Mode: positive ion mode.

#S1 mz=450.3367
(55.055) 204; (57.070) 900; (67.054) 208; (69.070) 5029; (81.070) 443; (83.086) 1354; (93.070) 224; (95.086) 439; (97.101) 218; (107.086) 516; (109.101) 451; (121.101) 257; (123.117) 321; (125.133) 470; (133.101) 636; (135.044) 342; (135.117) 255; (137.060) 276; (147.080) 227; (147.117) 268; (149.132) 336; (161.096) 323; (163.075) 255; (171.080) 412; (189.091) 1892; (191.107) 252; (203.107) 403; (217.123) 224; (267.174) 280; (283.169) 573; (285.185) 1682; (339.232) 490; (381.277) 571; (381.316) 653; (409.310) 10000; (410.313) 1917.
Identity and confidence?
Tentative composition C30H44NO2+. Another ion of the same compound would help confirm this. Observed at 9.0 min.
Annotated peaks: 57.070 C4H9+; 69.070 C5H9+; 81.070 C6H9+; 83.086 C6H11+; 95.086 C7H11+; 107.086 C8H11+; 109.101 C8H13+; 125.133 C9H17+; 133.101 C10H13+; 171.080 C12H11O+; 189.091 C12H13O2+; 203.107 C13H15O2+; 283.169 C19H23O2+; 285.185 C19H25O2+; 339.232 C23H31O2+; 381.316 C27H41O+; 409.310 C28H41O2+

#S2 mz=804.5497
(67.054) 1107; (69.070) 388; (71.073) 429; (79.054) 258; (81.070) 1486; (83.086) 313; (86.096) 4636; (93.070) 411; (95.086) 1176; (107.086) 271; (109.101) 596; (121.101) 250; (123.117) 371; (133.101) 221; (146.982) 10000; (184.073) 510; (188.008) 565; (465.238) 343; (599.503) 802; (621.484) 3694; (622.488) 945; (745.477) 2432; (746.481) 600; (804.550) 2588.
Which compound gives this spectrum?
A weak lead: PC 36:4, C44H80NO8P, [M+Na]+. Observed at 9.0 min.
Annotated peaks: 67.054 C5H7+; 81.070 C6H9+; 86.096 C5H12N+; 93.070 C7H9+; 95.086 C7H11+; 109.101 C8H13+; 146.982 C2H5NaO4P+; 188.008 C4H8NNaO4P+; 745.477 C41H71NaO8P+; 804.550 C44H80NNaO8P+ (precursor)

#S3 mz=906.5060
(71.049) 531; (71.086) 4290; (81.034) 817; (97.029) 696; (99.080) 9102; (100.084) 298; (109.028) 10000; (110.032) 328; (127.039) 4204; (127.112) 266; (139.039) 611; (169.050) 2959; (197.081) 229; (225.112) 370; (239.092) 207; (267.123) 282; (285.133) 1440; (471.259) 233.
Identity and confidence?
Tentative composition C44H76NO18+. Observed at 9.0 min.
Annotated peaks: 71.049 C4H7O+; 71.086 C5H11+; 81.034 C5H5O+; 97.029 C5H5O2+; 99.080 C6H11O+; 109.028 C6H5O2+; 127.039 C6H7O3+; 139.039 C7H7O3+; 169.050 C8H9O4+; 285.133 C14H21O6+

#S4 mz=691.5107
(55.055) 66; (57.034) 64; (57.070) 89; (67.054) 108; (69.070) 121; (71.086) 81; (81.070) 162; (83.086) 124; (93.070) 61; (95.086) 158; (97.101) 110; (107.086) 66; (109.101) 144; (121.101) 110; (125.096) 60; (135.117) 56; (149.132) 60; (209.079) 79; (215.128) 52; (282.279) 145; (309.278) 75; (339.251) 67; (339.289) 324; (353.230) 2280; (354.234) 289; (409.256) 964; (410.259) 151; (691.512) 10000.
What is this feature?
By mass alone: 109.101 C8H13+, 95.086 C7H11+, 83.086 C6H11+, 81.070 C6H9+, 69.070 C5H9+. Observed at 9.0 min.

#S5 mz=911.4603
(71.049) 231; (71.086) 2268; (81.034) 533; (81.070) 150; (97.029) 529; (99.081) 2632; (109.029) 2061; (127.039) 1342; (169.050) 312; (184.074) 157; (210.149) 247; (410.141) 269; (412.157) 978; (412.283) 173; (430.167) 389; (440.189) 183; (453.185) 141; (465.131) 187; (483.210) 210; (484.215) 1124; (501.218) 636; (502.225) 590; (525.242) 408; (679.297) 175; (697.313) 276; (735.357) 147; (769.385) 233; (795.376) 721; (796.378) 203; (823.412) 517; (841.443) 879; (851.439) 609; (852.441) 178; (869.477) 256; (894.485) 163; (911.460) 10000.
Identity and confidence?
C44H72NaO18+; most likely C44H72O18 as [M+Na]+. No structure assigned. A better scan would help confirm this. Observed at 9.0 min.
Annotated peaks: 71.049 C4H7O+; 71.086 C5H11+; 81.034 C5H5O+; 81.070 C6H9+; 97.029 C5H5O2+; 99.081 C6H11O+; 109.029 C6H5O2+; 127.039 C6H7O3+; 169.050 C8H9O4+; 453.185 C33H25O2+; 735.357 C36H56NaO14+; 795.376 C38H60NaO16+; 851.439 C42H68NaO16+; 911.460 C44H72NaO18+ (precursor)

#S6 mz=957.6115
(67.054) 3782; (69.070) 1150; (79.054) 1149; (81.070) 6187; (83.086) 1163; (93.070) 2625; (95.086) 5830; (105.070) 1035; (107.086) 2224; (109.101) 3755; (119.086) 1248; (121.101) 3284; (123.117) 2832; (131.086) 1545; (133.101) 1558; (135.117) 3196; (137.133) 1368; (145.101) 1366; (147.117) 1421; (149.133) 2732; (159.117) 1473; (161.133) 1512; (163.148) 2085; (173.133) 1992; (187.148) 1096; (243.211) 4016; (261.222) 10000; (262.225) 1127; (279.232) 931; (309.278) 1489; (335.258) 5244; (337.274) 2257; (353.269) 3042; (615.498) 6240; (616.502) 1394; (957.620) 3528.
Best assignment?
By mass alone: 173.133 C13H17+, 163.148 C12H19+, 161.133 C12H17+, 159.117 C12H15+, 149.133 C11H17+, 147.117 C11H15+, 145.101 C11H13+, 137.133 C10H17+, 135.117 C10H15+, 133.101 C10H13+, 131.086 C10H11+, 123.117 C9H15+, 121.101 C9H13+, 119.086 C9H11+, 109.101 C8H13+, 107.086 C8H11+, 105.070 C8H9+, 95.086 C7H11+, 93.070 C7H9+, 83.086 C6H11+, 81.070 C6H9+, 79.054 C6H7+, 69.070 C5H9+, 67.054 C5H7+. Observed at 9.0 min.

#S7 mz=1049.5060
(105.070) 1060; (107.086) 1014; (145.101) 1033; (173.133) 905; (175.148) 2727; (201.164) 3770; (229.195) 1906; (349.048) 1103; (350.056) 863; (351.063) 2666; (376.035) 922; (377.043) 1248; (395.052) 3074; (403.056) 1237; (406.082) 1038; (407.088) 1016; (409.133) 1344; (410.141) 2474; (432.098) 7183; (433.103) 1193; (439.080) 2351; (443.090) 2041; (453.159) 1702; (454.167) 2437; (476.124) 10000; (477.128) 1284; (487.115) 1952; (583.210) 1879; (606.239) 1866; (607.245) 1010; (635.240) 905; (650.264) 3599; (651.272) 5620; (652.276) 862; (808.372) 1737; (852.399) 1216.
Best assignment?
By mass alone: 173.133 C13H17+, 145.101 C11H13+, 107.086 C8H11+, 105.070 C8H9+. Observed at 9.0 min.

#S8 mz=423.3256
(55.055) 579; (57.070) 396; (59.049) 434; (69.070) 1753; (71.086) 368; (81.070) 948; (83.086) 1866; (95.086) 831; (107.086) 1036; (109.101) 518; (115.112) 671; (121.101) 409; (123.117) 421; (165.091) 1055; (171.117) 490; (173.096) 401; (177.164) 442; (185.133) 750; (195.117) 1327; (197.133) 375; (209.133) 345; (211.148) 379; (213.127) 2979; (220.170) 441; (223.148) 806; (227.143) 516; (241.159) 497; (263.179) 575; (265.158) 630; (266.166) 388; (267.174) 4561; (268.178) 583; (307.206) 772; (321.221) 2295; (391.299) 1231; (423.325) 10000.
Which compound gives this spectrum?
Tentative composition C29H43O2+. Observed at 9.0 min.
Annotated peaks: 55.055 C4H7+; 57.070 C4H9+; 59.049 C3H7O+; 69.070 C5H9+; 71.086 C5H11+; 81.070 C6H9+; 83.086 C6H11+; 95.086 C7H11+; 107.086 C8H11+; 109.101 C8H13+; 115.112 C7H15O+; 121.101 C9H13+; 123.117 C9H15+; 165.091 C10H13O2+; 171.117 C13H15+; 173.096 C12H13O+; 177.164 C13H21+; 185.133 C14H17+; 195.117 C15H15+; 197.133 C15H17+; 209.133 C16H17+; 211.148 C16H19+; 213.127 C15H17O+; 223.148 C17H19+; 227.143 C16H19O+; 241.159 C17H21O+; 263.179 C20H23+; 265.158 C19H21O+; 267.174 C19H23O+; 307.206 C22H27O+; 321.221 C23H29O+; 391.299 C28H39O+; 423.325 C29H43O2+ (precursor)

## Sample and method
MS platform: Q Exactive
Sample: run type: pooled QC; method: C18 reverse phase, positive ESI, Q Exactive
Dataset: Chemical and Genetic Fungal Diversity
Tags: LCMS, ALTERNARIA
Accession: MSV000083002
